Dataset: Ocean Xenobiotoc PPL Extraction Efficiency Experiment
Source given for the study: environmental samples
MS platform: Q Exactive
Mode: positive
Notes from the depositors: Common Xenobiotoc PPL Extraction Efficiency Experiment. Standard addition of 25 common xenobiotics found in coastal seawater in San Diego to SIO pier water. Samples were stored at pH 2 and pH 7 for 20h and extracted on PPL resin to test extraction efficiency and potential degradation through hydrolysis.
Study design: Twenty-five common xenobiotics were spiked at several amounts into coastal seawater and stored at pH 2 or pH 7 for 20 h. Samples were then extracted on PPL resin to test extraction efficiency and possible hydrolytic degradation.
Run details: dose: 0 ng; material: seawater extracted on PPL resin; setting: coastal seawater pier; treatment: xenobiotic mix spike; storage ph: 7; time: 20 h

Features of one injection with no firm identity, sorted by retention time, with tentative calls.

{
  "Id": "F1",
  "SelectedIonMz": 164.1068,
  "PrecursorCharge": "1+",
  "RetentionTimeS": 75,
  "peaks": [[91.055, 6, "C7H7+ (C3H7NO lost)"], [95.061, 7], [100.025, 21], [104.053, 21], [105.070, 9, "C8H9+ (C2H5NO lost)"], [118.065, 8, "C8H8N+ (C2H6O lost)"], [120.081, 8, "C8H10N+ (C2H4O lost)"], [121.065, 8, "C8H9O+ (C2H5N lost)"], [122.060, 9, "C7H8NO+ (C3H6 lost)"], [131.073, 7, "C9H9N+•"], [133.065, 5, "C9H9O+ (CH5N lost)"], [135.080, 24, "C9H11O+ (CH3N lost)"], [136.076, 18, "C8H10NO+ (C2H4 lost)"], [141.025, 11], [146.019, 8], [146.060, 10], [146.096, 65, "C10H12N+ (H2O lost)"], [147.047, 6], [147.080, 6, "C10H11O+ (NH3 lost)"], [149.058, 6], [149.084, 22, "C9H11NO+•"], [164.107, 1000, "precursor"]]
}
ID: Ion C10H14NO+, likely [M+H]+ of C10H13NO; structure open. Estimated probability 0.77.
Ranked candidates for C10H13NO [M+H]+: Methcathinone, CNC(C)C(=O)c1ccccc1 (0.18); other (0.82)

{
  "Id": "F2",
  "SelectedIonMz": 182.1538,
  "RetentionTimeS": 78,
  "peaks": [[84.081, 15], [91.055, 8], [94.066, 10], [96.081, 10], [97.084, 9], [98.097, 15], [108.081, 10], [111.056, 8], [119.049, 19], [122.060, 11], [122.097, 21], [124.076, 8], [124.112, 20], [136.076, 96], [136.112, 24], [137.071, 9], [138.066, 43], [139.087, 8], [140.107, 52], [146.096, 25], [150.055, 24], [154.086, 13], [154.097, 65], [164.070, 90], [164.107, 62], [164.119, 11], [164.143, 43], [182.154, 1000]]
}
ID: Ion formula probably C11H20NO+.

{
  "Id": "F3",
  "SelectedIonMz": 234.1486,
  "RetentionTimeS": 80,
  "peaks": [[75.044, 15, "C3H7O2+ (C11H13N lost)"], [83.050, 41, "C5H7O+ (C9H13NO lost)"], [84.960, 18], [95.049, 12, "C6H7O+ (C8H13NO lost)"], [99.044, 136, "C5H7O2+ (C9H13N lost)"], [100.076, 14, "C5H10NO+ (C9H10O lost)"], [101.060, 40, "C5H9O2+ (C9H11N lost)"], [110.060, 25, "C6H8NO+ (C8H12O lost)"], [111.044, 48, "C6H7O2+ (C8H13N lost)"], [113.060, 16, "C6H9O2+ (C8H11N lost)"], [124.076, 19, "C7H10NO+ (C7H10O lost)"], [125.060, 42, "C7H9O2+ (C7H11N lost)"], [128.071, 15, "C6H10NO2+ (C8H10 lost)"], [142.086, 22, "C7H12NO2+ (C7H8 lost)"], [143.070, 18], [152.070, 19, "C8H10NO2+ (C6H10 lost)"], [166.086, 17, "C9H12NO2+ (C5H8 lost)"], [170.082, 18], [175.087, 23], [176.107, 25, "C11H14NO+ (C3H6O lost)"], [184.096, 19], [202.107, 28], [210.950, 21], [216.101, 13], [216.121, 14], [216.140, 29, "C14H18NO+ (H2O lost)"], [217.133, 12], [234.148, 1000, "precursor"]]
}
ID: The ion is C14H20NO2+. This scan alone may not settle the call. Estimated probability 0.92.

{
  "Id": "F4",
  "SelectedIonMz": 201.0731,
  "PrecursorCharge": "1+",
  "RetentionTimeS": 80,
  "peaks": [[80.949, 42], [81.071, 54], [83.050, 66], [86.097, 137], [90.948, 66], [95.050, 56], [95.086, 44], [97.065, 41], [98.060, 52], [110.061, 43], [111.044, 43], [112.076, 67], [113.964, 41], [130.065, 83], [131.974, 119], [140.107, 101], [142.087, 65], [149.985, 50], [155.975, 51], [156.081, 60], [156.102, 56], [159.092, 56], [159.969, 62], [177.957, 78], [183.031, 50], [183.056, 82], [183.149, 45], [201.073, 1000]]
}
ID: Fragments with one fitting formula: 98.060 C5H8NO+. No formula scored well. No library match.

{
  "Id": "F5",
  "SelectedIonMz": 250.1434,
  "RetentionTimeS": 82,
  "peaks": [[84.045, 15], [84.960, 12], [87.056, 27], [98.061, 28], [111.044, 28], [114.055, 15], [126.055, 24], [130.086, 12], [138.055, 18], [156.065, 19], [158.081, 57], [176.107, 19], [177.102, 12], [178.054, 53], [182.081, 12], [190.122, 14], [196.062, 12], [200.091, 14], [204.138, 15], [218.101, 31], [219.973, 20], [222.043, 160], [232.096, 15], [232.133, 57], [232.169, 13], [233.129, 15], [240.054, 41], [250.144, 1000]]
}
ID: Ion formula probably C14H20NO3+.

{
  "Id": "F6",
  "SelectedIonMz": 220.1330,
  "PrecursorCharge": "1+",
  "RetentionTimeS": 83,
  "peaks": [[83.050, 18, "C5H7O+ (C8H11NO lost)"], [84.045, 22, "C4H6NO+ (C9H12O lost)"], [88.076, 37, "C4H10NO+ (C9H8O lost)"], [98.060, 12, "C5H8NO+ (C8H10O lost)"], [99.044, 11, "C5H7O2+ (C8H11N lost)"], [110.060, 22, "C6H8NO+ (C7H10O lost)"], [111.044, 62, "C6H7O2+ (C7H11N lost)"], [112.076, 12, "C6H10NO+ (C7H8O lost)"], [114.055, 16, "C5H8NO2+ (C8H10 lost)"], [116.070, 11, "C5H10NO2+ (C8H8 lost)"], [126.055, 30, "C6H8NO2+ (C7H10 lost)"], [126.091, 11, "C7H12NO+ (C6H6O lost)"], [128.071, 104, "C6H10NO2+ (C7H8 lost)"], [132.102, 27, "C6H14NO2+ (C7H4 lost)"], [138.054, 12, "C7H8NO2+ (C6H10 lost)"], [152.070, 12, "C8H10NO2+ (C5H8 lost)"], [156.066, 19], [170.081, 99], [174.127, 13, "C12H16N+ (CH2O2 lost)"], [176.107, 14, "C11H14NO+ (C2H4O lost)"], [188.093, 19], [188.128, 12], [189.066, 16], [190.032, 15], [202.122, 43], [202.142, 11], [218.026, 11], [220.132, 1000, "precursor"]]
}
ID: Ion C13H18NO2+, likely [M+H]+ of C13H17NO2; structure open. Estimated probability 0.78.

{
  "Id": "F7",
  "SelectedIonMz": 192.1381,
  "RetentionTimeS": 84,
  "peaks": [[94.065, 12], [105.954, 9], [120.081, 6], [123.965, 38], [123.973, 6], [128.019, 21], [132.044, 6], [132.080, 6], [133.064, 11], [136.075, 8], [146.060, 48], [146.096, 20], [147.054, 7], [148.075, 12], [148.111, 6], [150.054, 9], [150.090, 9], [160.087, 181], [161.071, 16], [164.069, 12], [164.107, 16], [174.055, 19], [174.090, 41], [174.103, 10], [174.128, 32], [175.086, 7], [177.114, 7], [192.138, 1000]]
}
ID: Ion formula probably C12H18NO+. The call may need more than this one scan.

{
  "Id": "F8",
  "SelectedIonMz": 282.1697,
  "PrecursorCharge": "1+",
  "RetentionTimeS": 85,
  "peaks": [[84.081, 15, "C5H10N+ (C10H14O4 lost)"], [120.081, 16, "C8H10N+ (C7H14O4 lost)"], [149.096, 15, "C10H13O+ (C5H11NO3 lost)"], [150.092, 13, "C9H12NO+ (C6H12O3 lost)"], [151.076, 25, "C9H11O2+ (C6H13NO2 lost)"], [164.070, 12, "C9H10NO2+ (C6H14O2 lost)"], [178.086, 29, "C10H12NO2+ (C5H12O2 lost)"], [180.138, 18, "C11H18NO+ (C4H6O3 lost)"], [191.107, 11, "C12H15O2+ (C3H9NO2 lost)"], [194.116, 13], [194.130, 13, "C12H18O2+•"], [195.113, 17], [197.081, 15, "C10H13O4+ (C5H11N lost)"], [214.108, 34, "C10H16NO4+ (C5H8 lost)"], [218.117, 15, "C13H16NO2+ (C2H8O2 lost)"], [219.114, 11], [220.097, 15, "C12H14NO3+ (C3H10O lost)"], [222.125, 14, "C13H18O3+•"], [223.109, 16], [224.091, 18, "C11H14NO4+ (C4H10 lost)"], [236.127, 70], [237.123, 34], [240.124, 20, "C12H18NO4+ (C3H6 lost)"], [246.131, 16], [264.138, 24], [264.161, 23], [265.119, 39], [282.171, 1000, "precursor"]]
}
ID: Ion C15H24NO4+, likely [M+H]+ of C15H23NO4; structure open. Estimated probability 0.83.

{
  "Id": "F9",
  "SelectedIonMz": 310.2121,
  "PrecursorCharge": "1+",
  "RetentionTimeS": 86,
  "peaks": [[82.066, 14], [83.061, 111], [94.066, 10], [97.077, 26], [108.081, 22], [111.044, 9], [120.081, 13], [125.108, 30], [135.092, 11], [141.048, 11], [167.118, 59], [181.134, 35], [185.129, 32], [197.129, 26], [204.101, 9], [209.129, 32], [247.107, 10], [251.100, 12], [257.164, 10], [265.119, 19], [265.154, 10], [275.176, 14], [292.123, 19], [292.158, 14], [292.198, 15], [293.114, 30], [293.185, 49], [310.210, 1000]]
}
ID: Neutral losses: H2O + NH3 to 275.176. Fragments with one fitting formula: 135.092 C8H11N2+, 125.108 C7H13N2+, 120.081 C8H10N+, 111.044 C6H7O2+, 108.081 C7H10N+, 97.077 C5H9N2+, 94.066 C6H8N+, 83.061 C4H7N2+, 82.066 C5H8N+. No formula scored well. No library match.

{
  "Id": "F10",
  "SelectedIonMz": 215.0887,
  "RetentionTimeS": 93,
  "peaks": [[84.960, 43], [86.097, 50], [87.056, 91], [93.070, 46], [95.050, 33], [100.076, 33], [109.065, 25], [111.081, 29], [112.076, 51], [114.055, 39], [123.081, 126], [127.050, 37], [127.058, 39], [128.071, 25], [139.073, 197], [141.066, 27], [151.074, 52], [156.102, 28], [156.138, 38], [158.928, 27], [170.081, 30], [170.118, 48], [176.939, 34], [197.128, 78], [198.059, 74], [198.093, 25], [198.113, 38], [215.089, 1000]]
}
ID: Neutral losses: CH2O2 + H2O to 151.074. Fragments with one fitting formula: 170.081 C8H12NO3+, 141.066 C6H9N2O2+, 112.076 C6H10NO+. No formula scored well. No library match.

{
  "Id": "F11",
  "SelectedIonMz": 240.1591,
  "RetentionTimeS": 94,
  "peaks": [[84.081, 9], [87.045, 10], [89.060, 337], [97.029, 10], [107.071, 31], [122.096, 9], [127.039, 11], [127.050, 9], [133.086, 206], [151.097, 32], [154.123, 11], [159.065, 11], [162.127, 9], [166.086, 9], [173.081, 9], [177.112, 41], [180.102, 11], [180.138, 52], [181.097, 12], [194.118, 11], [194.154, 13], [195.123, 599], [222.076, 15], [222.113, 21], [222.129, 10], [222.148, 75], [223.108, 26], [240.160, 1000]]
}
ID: Ion formula probably C13H22NO3+. This ion alone may not settle the call.

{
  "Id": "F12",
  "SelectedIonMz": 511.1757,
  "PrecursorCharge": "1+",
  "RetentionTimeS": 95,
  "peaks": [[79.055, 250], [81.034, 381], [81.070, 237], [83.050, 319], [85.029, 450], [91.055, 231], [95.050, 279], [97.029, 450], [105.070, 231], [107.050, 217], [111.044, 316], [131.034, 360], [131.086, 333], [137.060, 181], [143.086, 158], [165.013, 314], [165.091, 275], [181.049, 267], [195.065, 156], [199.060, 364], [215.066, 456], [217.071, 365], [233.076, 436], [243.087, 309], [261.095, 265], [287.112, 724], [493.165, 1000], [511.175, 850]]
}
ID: Fragments with one fitting formula: 143.086 C11H11+, 131.086 C10H11+, 131.034 C5H7O4+, 111.044 C6H7O2+, 107.050 C7H7O+, 105.070 C8H9+, 97.029 C5H5O2+, 95.050 C6H7O+, 91.055 C7H7+, 85.029 C4H5O2+, 83.050 C5H7O+, 81.070 C6H9+, 81.034 C5H5O+, 79.055 C6H7+. Commonly read as 91.055 (benzyl or tropylium), though other structures fit. No formula scored well. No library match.

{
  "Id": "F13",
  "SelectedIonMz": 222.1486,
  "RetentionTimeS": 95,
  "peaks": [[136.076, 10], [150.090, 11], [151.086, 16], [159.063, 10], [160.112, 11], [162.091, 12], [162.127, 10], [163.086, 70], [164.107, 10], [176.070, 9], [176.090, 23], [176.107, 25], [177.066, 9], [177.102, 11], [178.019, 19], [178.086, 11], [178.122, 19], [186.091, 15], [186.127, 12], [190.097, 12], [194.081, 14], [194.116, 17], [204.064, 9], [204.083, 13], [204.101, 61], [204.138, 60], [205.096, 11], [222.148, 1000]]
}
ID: Ion formula probably C13H20NO2+. The call may need more than this one scan.

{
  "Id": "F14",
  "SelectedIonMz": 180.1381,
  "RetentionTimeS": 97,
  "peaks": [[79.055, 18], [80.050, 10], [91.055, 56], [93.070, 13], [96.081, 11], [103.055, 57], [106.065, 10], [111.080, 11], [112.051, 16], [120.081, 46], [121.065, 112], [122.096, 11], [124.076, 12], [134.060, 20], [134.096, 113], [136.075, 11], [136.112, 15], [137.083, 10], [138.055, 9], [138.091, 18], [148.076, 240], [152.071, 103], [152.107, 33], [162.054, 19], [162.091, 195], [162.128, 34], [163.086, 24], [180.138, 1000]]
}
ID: The ion is C11H18NO+.

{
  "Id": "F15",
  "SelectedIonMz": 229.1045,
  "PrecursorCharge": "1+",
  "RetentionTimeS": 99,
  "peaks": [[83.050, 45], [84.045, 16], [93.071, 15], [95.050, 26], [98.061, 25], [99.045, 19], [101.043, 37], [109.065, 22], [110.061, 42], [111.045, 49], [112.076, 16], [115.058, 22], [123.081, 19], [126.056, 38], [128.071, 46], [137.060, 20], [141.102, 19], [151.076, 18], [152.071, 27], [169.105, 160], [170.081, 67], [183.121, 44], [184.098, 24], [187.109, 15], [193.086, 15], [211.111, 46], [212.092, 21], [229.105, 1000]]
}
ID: Fragments with one fitting formula: 170.081 C8H12NO3+, 152.071 C8H10NO2+, 93.071 C7H9+. No formula scored well. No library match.

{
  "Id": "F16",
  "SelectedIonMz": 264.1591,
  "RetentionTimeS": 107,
  "peaks": [[82.066, 7, "C5H8N+ (C10H14O3 lost)"], [83.050, 10, "C5H7O+ (C10H15NO2 lost)"], [84.081, 8, "C5H10N+ (C10H12O3 lost)"], [110.060, 10, "C6H8NO+ (C9H14O2 lost)"], [111.045, 8, "C6H7O2+ (C9H15NO lost)"], [124.076, 12, "C7H10NO+ (C8H12O2 lost)"], [150.128, 7, "C10H16N+ (C5H6O3 lost)"], [177.103, 11], [178.086, 11, "C10H12NO2+ (C5H10O lost)"], [180.138, 7, "C11H18NO+ (C4H4O2 lost)"], [181.146, 10], [196.096, 45, "C10H14NO3+ (C5H8 lost)"], [200.107, 8, "C13H14NO+ (C2H8O2 lost)"], [200.144, 9, "C14H18N+ (CH2O2 + H2O lost)"], [202.122, 8, "C13H16NO+ (C2H6O2 lost)"], [205.097, 9], [218.118, 11, "C13H16NO2+ (C2H6O lost)"], [219.113, 11], [220.132, 7], [228.102, 11], [228.139, 11, "C15H18NO+ (2 H2O lost)"], [232.118, 7], [236.128, 8, "C13H18NO3+ (C2H4 lost)"], [246.111, 57], [246.148, 38], [247.108, 11], [247.143, 7], [264.160, 1000, "precursor"]]
}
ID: The ion is C15H22NO3+. Estimated probability 1.00.

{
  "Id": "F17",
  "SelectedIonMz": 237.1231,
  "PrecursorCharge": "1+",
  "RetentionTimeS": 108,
  "peaks": [[84.081, 17, "C5H10N+ (C7H7NO3 lost)"], [90.977, 19], [110.060, 22, "C6H8NO+ (C6H9NO2 lost)"], [115.076, 17, "C6H11O2+ (C6H6N2O lost)"], [120.081, 148, "C8H10N+ (C4H7NO3 lost)"], [136.076, 19, "C8H10NO+ (C4H7NO2 lost)"], [138.055, 43, "C7H8NO2+ (C5H9NO lost)"], [146.060, 191, "C9H8NO+ (C3H9NO2 lost)"], [158.084, 16], [164.070, 195, "C9H10NO2+ (C3H7NO lost)"], [165.066, 19, "C8H9N2O2+ (C4H8O lost)"], [175.087, 16, "C10H11N2O+ (C2H6O2 lost)"], [175.122, 41, "C11H15N2+ (CH2O3 lost)"], [176.107, 34, "C11H14NO+ (CH3NO2 lost)"], [177.102, 35, "C10H13N2O+ (C2H4O2 lost)"], [178.086, 31, "C10H12NO2+ (C2H5NO lost)"], [191.118, 61, "C11H15N2O+ (CH2O2 lost)"], [192.101, 29], [192.138, 17], [193.097, 25, "C10H13N2O2+ (C2H4O lost)"], [193.134, 18, "C11H17N2O+ (CO2 lost)"], [201.104, 16, "C12H13N2O+ (2 H2O lost)"], [209.129, 20, "C11H17N2O2+ (CO lost)"], [213.923, 17], [219.112, 233], [219.146, 58], [220.096, 51], [237.124, 1000, "precursor"]]
}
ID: Ion C12H17N2O3+, likely [M+H]+ of C12H16N2O3; structure open. Estimated probability 0.81.

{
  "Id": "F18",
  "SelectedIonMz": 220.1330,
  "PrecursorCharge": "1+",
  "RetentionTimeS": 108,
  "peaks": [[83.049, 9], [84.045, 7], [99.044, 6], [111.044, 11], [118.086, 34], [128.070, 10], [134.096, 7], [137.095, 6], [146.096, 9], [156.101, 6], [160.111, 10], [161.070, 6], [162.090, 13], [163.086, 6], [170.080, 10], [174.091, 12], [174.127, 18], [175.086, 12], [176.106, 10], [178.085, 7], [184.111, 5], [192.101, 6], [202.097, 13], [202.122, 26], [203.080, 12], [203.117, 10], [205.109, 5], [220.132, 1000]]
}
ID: Neutral losses: C2H6O to 174.091. Fragments with one fitting formula: 118.086 C5H12NO2+, 111.044 C6H7O2+, 99.044 C5H7O2+, 84.045 C4H6NO+, 83.049 C5H7O+. Commonly read as 84.045 (glutamate or glutamine fragment), though other structures fit. No formula scored well. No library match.

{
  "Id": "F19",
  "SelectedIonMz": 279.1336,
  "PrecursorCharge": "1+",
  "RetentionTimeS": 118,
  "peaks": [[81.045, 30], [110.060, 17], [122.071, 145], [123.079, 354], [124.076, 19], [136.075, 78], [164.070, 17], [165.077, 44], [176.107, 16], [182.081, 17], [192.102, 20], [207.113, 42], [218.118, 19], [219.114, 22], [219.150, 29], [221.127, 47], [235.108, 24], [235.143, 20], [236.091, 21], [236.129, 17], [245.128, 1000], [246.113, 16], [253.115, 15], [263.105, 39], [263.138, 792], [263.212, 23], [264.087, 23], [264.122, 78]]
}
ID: The ion is C14H19N2O4+. This scan alone may not settle the call.
